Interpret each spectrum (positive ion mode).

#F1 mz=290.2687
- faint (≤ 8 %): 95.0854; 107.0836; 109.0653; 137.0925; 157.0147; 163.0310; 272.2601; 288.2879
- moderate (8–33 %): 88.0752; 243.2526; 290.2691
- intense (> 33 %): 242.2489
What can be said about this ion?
Best ion formula, uncertain: C16H36NO3+. A better scan would help confirm this. RT 4.1 min.

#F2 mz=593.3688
- faint (≤ 8 %): 157.1011 [C12H13+]; 159.1177; 432.3200
- moderate (8–33 %): 254.1993; 272.2089; 355.2633 [C24H35O2+]; 414.3094; 431.3169 [C27H43O4+ loss of C6H10O5]
- intense (> 33 %): 253.1956 [C19H25+]; 271.2063 [C19H27O+]; 413.3055 [C27H41O3+ loss of C6H12O6]
What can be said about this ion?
[M+H]+ of C33H52O9; a weak lead is CC1C2C(CC3C4CC=C5CC(O)CCC5(C)C4CCC32C)OC12CCC(C)(COC1OC(CO)C(O)C(O)C1O)O2 or something close to it. Class: Steroids and steroid derivatives. Estimated probability 0.50. RT 4.2 min.

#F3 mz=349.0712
- faint (≤ 8 %): 149.0234 [C8H5O3+]; 247.0926; 287.0680; 293.0856; 293.1357; 304.0707; 309.0685
- moderate (8–33 %): 123.0808; 223.0775; 275.0717; 308.0648; 321.0768 [C19H13O5+ loss of CO]; 332.0684; 349.0677 [C20H13O6+ (precursor)]
- intense (> 33 %): 279.0649 [C17H11O4+ loss of C3H2O2]; 303.0648 [C19H11O4+ loss of CH2O2]; 307.0605 [C18H11O5+ loss of C2H2O]; 331.0609 [C20H11O5+ loss of H2O]
Which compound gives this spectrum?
Ion C20H13O6+, likely [M+H]+ of C20H12O6; structure open. Estimated probability 0.74. RT 4.3 min.
Structure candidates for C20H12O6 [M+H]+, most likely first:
  Sphaerolone, O=C1C=C2OC3(O)CC(=O)c4c(O)cccc4C3=C2c2cccc(O)c21: 0.05
  8-acetyl-1,6,11-trihydroxytetracene-5,12-dione, CC(=O)c1ccc2c(O)c3c(c(O)c2c1)C(=O)c1cccc(O)c1C3=O: 0.03
  O=C1C2=C3C(=O)c4c(O)cccc4C3(O)CC2C(=O)c2c(O)cccc21: 0.03
  something else: 0.89

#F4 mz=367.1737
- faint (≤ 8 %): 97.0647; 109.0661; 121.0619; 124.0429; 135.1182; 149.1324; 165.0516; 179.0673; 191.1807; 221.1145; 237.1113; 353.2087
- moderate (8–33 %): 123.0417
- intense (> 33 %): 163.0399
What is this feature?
Best ion formula, uncertain: C17H28NaO7+. This spectrum alone may not be enough to confirm it. RT 4.4 min.

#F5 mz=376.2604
- faint (≤ 8 %): 125.0708 [C6H9N2O+]; 126.0555 [C6H8NO2+]; 208.1434 [C11H18N3O+ loss of C10H16O2]; 210.1159; 210.1308; 218.1292 [C12H16N3O+ loss of C9H18O2]; 219.1133 [C12H15N2O2+ loss of C9H19NO]; 276.1787; 294.1901; 303.1904; 358.2506
- moderate (8–33 %): 209.1287 [C11H17N2O2+ loss of C10H17NO]; 275.1767; 292.2028; 293.1880 [C19H23N3+•]; 302.1873
- intense (> 33 %): 376.2609 [C21H34N3O3+ (precursor)]
Best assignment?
Likely CC(C)(C)C(=O)Nc1cc(NC(=O)C(C)(C)C)cc(NC(=O)C(C)(C)C)c1 (C21H33N3O3, [M+H]+). Class: Benzene and substituted derivatives. Estimated probability 0.71. RT 4.4 min.
Structure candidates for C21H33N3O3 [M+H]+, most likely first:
  CC(C)(C)C(=O)Nc1cc(NC(=O)C(C)(C)C)cc(NC(=O)C(C)(C)C)c1: 0.71
  something else: 0.29

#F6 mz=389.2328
- faint (≤ 8 %): 135.0447 [C8H7O2+]; 189.1636 [C14H21+]; 191.1794 [C14H23+ loss of C9H10O5]; 353.2148
- moderate (8–33 %): 164.0423; 371.2243; 376.2608
- intense (> 33 %): 163.0391 [C9H7O3+]; 181.0497 [C9H9O4+]
Annotation?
[M+H]+ of C23H32O5; a weak lead is Mer-NF5003E, CC1CCC2C(C)(C)C(O)CCC2(C)C12Cc1c(O)cc(CO)c(C=O)c1O2 or something close to it. Estimated probability 0.61. RT 4.4 min.
Structure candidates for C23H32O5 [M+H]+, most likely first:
  Mer-NF5003E, CC1CCC2C(C)(C)C(O)CCC2(C)C12Cc1c(O)cc(CO)c(C=O)c1O2: 0.35
  Myrothecisin D, CC1CCC2C(=CCC(O)C2(C)C)C1(C)Cc1c(O)cc(CO)c(C=O)c1O: 0.19
  CC1CCC2C(C)(C)C(O)CCC2(C)C12Cc1c(cc(CO)c(C=O)c1O)O2: 0.13
  something else: 0.33

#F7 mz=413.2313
- faint (≤ 8 %): 119.0863 [C9H11+]; 133.0641 [C9H9O+]; 133.1025; 135.0448 [C8H7O2+]; 191.1804
- moderate (8–33 %): 164.0424; 353.2125 [C23H29O3+ loss of C2H4O2]; 413.2327 [C25H33O5+ (precursor)]
- intense (> 33 %): 163.0394 [C9H7O3+]
Best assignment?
Best ion formula, uncertain: C25H33O5+. A better scan would help confirm this. Estimated probability 0.86. RT 4.8 min.
Structure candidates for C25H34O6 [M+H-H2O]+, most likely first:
  Stachybotrysin B, CC(=O)OC1CCC2(C)C(CCC(C)C23Cc2c(O)cc(CO)c(C=O)c2O3)C1(C)C: 0.12
  something else: 0.88

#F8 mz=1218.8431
- faint (≤ 8 %): 97.0654 [C6H9O+]; 174.1601 [C8H20N3O+]; 181.0851; 309.1751; 435.2914 [C18H39N6O6+]; 546.3496; 564.3583; 631.4067; 632.3920; 650.4175; 763.5146; 875.5764; 960.6400; 961.6451
- moderate (8–33 %): 222.1490 [C13H20NO2+]; 649.4180; 762.5028
- intense (> 33 %): 1218.8417 [C62H112N11O13+ (precursor)]
Identity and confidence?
[M+H]+ of C62H111N11O13; a weak lead is Leucinostatin A, CCC(=O)CC(O)CC(C)CC(NC(=O)C1CC(C)CN1C(=O)C=CC(C)CC)C(=O)NC(C(=O)NC(C)(C)C(=O)NC(CC(C)C)C(=O)NC(CC(C)C)C(=O)NC(C)(C)C(=O)NC(C)(C)C(=O)NCCC(=O)NC(C)CN(C)C)C(O)C(C)C or something close to it. Class: Peptidomimetics. Estimated probability 0.68. RT 4.9 min.
Structure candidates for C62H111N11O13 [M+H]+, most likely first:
  Leucinostatin A, CCC(=O)CC(O)CC(C)CC(NC(=O)C1CC(C)CN1C(=O)C=CC(C)CC)C(=O)NC(C(=O)NC(C)(C)C(=O)NC(CC(C)C)C(=O)NC(CC(C)C)C(=O)NC(C)(C)C(=O)NC(C)(C)C(=O)NCCC(=O)NC(C)CN(C)C)C(O)C(C)C: 0.68
  something else: 0.32

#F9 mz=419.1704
- moderate (8–33 %): 109.1010 [C8H13+]; 123.1144; 177.0190 [C9H5O4+]; 193.0135 [C9H5O5+]; 195.0290 [C9H7O5+]; 211.1118 [C15H15O+]; 227.0721; 245.0812 [C14H13O4+ loss of C8H14O4]; 247.0591 [C13H11O5+ loss of C9H16O3]; 261.0721; 271.1343; 281.1171 [C18H17O3+ loss of C4H10O5]; 289.1466; 299.1288 [C18H19O4+ loss of C4H8O4]; 300.1308; 318.1413; 359.1481 [C20H23O6+ loss of C2H4O2]
- intense (> 33 %): 317.1390 [C18H21O5+ loss of C4H6O3]
Identity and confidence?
Best ion formula, uncertain: C22H27O8+. Estimated probability 0.88. RT 5.0 min.

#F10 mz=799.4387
- moderate (8–33 %): 123.0414; 137.0577; 179.0337 [C9H7O4+]; 179.0681; 209.0812; 309.1666; 323.0559 [C18H11O6+]; 371.2183; 513.2255 [C32H33O6+]; 531.2383 [C32H35O7+]; 532.2418; 722.4150; 797.4250
- intense (> 33 %): 369.2039 [C23H29O4+]; 721.4145; 781.4307 [C48H61O9+ loss of H2O]; 782.4321; 799.4406 [C48H63O10+ (precursor)]
What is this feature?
Best ion formula, uncertain: C48H63O10+. A better scan would help confirm this. Estimated probability 0.72. RT 5.1 min.

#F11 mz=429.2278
- faint (≤ 8 %): 119.0851 [C9H11+]
- moderate (8–33 %): 95.0859 [C7H11+]; 107.0858 [C8H11+]; 109.1013 [C8H13+]; 135.1171 [C10H15+]; 151.0387 [C8H7O3+]; 163.0394 [C9H7O3+]; 163.1495; 175.1490 [C13H19+]; 180.0371; 191.1793 [C14H23+]; 207.0665; 273.1112 [C16H17O4+ loss of C9H16O2]; 369.2068 [C23H29O4+ loss of C2H4O2]
- intense (> 33 %): 121.1012 [C9H13+]; 179.0338 [C9H7O4+]; 189.1646 [C14H21+]; 190.1709 [C14H22+•]
What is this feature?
[M+H]+ of C25H32O6; a weak lead is CC(=O)OC1CCC2(C)C(CCC(C)C23Cc2c(O)cc4c(c2O3)COC4=O)C1(C)C or something close to it. Estimated probability 0.67. RT 5.1 min.

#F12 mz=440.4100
- faint (≤ 8 %): 137.0555; 141.0060; 237.1037; 255.1205; 267.1206; 311.1482
- moderate (8–33 %): 102.0905 [C5H12NO+]; 123.0421; 123.0808 [C8H11O+]; 123.1172 [C9H15+]; 209.0799; 223.0958; 284.2651; 300.2927; 341.3271
- intense (> 33 %): 283.2631 [C18H35O2+ loss of C9H19NO]; 340.3208 [C21H42NO2+ loss of C6H12O]; 440.4113 [C27H54NO3+ (precursor)]
What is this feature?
Ion C27H54NO3+, likely [M+H]+ of C27H53NO3; structure open. Class: Fatty Acyls. Estimated probability 0.89. RT 5.2 min.
Structure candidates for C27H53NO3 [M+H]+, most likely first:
  CCCCCCCCCCCCCCCC(=O)OCCN1C(C)(C)CC(O)CC1(C)C (in silico): 0.21
  something else: 0.79

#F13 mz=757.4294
- moderate (8–33 %): 123.0414; 123.0807 [C8H11O+]; 137.0558; 181.0824; 195.0975; 197.0782; 253.1061 [C13H17O5+]; 253.1389; 255.1178 [C20H15+]; 370.2097; 371.2188; 387.2166 [C23H31O5+]; 513.2253 [C32H33O6+]; 721.4119 [C46H57O7+ loss of 2 H2O]; 741.4210
- intense (> 33 %): 369.2048 [C23H29O4+]; 739.4184 [C46H59O8+ loss of H2O]; 740.4241 [C46H60O8+•]
Identity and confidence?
Ion C46H61O9+, likely [M+H]+ of C46H60O9; structure open. A better scan would help confirm this. Estimated probability 0.75. RT 5.2 min.

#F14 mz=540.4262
- faint (≤ 8 %): 81.0708 [C6H9+]
- moderate (8–33 %): 102.0909 [C5H12NO+]; 123.1170 [C9H15+]; 284.2672; 341.3256; 366.3362 [C23H44NO2+ loss of C8H14O4]; 540.4269 [C31H58NO6+ (precursor)]
- intense (> 33 %): 283.2641 [C18H35O2+]; 340.3216 [C21H42NO2+]
What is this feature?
Ion C31H58NO6+, likely [M+H]+ of C31H57NO6; structure open. Class: Fatty Acyls. Estimated probability 0.81. RT 5.3 min.
Structure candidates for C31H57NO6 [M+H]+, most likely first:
  CCCCCCCCCCCCCCCC(=O)OCCN1C(C)(C)CC(OC(=O)CCC(=O)O)CC1(C)C (in silico): 0.23
  something else: 0.77

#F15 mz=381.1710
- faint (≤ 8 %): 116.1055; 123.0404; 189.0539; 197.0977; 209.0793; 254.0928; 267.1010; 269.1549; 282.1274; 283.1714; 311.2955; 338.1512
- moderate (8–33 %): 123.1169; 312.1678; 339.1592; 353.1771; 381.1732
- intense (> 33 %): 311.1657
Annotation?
Best ion formula, uncertain: C23H25O5+. A better scan would help confirm this. RT 5.4 min.

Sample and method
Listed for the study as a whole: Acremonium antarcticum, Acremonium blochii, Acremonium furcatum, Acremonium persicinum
MS platform: impact HD
Preparation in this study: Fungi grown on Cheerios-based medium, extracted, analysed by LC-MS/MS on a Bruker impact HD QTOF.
Method: LC-MS/MS, Bruker impact HD
Medium: Cheerios-based medium
Dataset: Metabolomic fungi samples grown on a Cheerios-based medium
